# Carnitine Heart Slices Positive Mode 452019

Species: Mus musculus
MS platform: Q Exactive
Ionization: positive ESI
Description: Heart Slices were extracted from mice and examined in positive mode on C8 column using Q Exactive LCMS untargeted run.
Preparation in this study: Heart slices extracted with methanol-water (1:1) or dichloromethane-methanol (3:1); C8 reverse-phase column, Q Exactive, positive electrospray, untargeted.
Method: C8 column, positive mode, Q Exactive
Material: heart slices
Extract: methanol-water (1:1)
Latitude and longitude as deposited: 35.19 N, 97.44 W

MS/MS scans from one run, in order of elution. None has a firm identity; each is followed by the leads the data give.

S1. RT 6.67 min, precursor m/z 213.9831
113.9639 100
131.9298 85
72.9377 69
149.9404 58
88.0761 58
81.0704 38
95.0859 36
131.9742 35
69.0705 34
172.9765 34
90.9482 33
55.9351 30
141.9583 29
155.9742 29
Reads as iron adduct ion (FeC6H9N3Cl+).

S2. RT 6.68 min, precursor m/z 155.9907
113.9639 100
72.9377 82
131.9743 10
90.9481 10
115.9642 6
Likely inorganic or metal-containing ion.

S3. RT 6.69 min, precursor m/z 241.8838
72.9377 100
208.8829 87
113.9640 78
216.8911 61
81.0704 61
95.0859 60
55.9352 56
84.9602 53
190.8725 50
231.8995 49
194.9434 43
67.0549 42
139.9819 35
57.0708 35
Likely inorganic or metal-containing ion.

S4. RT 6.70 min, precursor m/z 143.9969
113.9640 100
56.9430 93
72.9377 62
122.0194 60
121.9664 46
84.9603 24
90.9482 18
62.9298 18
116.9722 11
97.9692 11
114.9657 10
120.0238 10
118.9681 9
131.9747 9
Likely inorganic or metal-containing ion.

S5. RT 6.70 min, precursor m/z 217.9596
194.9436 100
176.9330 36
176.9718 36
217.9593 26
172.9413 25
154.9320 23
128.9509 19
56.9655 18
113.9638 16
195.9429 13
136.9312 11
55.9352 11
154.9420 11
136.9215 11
Likely inorganic or metal-containing ion.

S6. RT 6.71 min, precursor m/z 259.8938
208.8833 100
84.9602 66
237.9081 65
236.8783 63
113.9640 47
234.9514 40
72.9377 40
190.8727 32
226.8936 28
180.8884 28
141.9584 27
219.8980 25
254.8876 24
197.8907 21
Likely inorganic or metal-containing ion.

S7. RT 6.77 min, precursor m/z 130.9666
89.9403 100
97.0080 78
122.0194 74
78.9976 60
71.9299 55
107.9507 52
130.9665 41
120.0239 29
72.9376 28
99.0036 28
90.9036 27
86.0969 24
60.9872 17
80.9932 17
Reads as iron adduct ion (FeC2H5NO2+). A better scan would help confirm this.

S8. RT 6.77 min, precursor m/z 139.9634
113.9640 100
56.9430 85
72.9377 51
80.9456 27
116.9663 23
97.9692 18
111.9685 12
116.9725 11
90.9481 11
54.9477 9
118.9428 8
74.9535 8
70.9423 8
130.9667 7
Likely inorganic or metal-containing ion.

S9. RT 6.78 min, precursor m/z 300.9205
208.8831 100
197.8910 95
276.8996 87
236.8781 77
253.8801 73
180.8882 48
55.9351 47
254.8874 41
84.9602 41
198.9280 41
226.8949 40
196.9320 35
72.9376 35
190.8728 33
Likely inorganic or metal-containing ion.

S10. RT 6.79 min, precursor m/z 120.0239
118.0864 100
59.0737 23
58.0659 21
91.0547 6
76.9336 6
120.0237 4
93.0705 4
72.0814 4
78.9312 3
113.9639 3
Unassigned.

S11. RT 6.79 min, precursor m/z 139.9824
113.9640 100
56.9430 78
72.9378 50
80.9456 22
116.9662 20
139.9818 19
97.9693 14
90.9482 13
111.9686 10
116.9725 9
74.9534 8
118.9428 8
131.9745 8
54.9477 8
Likely inorganic or metal-containing ion.

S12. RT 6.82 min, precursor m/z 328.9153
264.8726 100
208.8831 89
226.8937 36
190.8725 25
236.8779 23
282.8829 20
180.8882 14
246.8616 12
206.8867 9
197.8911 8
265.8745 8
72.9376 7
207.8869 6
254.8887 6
Likely inorganic or metal-containing ion.

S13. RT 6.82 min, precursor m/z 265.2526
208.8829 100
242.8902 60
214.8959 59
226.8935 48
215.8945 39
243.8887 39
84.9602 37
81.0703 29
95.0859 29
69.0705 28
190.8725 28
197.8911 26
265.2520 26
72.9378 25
Composition C18H33O+; not identified further. A better scan would help confirm this. Much of the strong signal is not assigned to this ion.

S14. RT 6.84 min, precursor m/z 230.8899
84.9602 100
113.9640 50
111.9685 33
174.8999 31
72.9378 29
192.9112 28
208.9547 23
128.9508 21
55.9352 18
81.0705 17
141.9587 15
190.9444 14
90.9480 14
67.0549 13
Likely inorganic or metal-containing ion.

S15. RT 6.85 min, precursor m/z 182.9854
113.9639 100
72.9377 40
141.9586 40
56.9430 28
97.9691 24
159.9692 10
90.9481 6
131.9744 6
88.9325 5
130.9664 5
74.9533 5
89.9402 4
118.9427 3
Likely inorganic or metal-containing ion.

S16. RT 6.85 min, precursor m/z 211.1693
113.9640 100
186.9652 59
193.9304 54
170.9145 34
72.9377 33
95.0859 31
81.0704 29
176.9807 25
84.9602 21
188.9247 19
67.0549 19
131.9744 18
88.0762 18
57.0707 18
Best ion formula, uncertain: C13H23O2+. The call may need more than this one scan. Much of the strong signal is not assigned to this ion.

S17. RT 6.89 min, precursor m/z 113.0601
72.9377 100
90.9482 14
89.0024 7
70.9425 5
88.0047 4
Best ion formula, uncertain: C6H9O2+. May be an in-source fragment. Much of the strong signal is not assigned to this ion.

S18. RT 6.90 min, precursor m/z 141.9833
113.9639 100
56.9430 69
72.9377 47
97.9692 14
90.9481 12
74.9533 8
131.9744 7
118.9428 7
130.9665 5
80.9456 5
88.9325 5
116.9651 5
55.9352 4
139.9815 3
Likely inorganic or metal-containing ion.

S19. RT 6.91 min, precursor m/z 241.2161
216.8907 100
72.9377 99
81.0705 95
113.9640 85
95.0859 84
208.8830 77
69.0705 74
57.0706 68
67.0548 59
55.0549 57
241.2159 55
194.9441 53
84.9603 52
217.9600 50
Ion C15H29O2+, likely [M+H]+ of C15H28O2; structure open. Much of the strong signal is not assigned to this ion.

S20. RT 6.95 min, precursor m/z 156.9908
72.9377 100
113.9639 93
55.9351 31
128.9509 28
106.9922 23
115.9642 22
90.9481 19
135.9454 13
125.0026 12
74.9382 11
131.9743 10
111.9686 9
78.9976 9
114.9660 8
Likely inorganic or metal-containing ion.

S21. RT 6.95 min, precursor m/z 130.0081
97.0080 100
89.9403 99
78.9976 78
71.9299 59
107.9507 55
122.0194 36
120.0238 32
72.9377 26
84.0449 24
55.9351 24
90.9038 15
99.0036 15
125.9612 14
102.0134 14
Losses from the precursor: CO to 102.0134.

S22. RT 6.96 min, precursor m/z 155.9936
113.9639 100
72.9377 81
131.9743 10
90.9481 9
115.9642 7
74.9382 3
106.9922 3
Likely inorganic or metal-containing ion.

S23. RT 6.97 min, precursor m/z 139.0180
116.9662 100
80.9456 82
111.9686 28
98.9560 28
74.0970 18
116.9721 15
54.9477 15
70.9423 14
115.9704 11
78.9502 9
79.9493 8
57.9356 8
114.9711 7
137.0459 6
Likely inorganic or metal-containing ion.

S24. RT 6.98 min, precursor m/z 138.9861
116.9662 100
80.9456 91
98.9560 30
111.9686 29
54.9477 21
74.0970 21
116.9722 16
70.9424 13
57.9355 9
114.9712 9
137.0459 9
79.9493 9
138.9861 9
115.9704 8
Likely inorganic or metal-containing ion.

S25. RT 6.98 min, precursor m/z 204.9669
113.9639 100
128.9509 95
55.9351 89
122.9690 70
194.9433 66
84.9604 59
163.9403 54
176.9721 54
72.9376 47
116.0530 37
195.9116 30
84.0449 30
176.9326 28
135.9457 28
Likely inorganic or metal-containing ion.

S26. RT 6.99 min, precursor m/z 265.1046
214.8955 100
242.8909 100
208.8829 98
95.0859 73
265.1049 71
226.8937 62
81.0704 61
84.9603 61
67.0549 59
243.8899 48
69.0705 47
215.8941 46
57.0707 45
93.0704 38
Best ion formula, uncertain: C12H18NaO5+. A better scan would help confirm this. Much of the strong signal is not assigned to this ion.

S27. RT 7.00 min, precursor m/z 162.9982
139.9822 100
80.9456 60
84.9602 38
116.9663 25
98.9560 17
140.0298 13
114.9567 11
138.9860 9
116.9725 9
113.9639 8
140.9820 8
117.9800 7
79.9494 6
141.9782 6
Likely inorganic or metal-containing ion.

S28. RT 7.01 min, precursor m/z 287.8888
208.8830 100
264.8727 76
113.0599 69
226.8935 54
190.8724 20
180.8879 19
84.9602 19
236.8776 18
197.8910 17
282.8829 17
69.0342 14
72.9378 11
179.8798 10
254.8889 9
Likely inorganic or metal-containing ion.

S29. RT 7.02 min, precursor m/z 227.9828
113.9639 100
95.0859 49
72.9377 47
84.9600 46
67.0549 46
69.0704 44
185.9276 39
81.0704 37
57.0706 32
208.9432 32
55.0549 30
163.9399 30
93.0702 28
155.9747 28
Reads as iron adduct ion (FeC6H8N2O4+). A better scan would help confirm this.
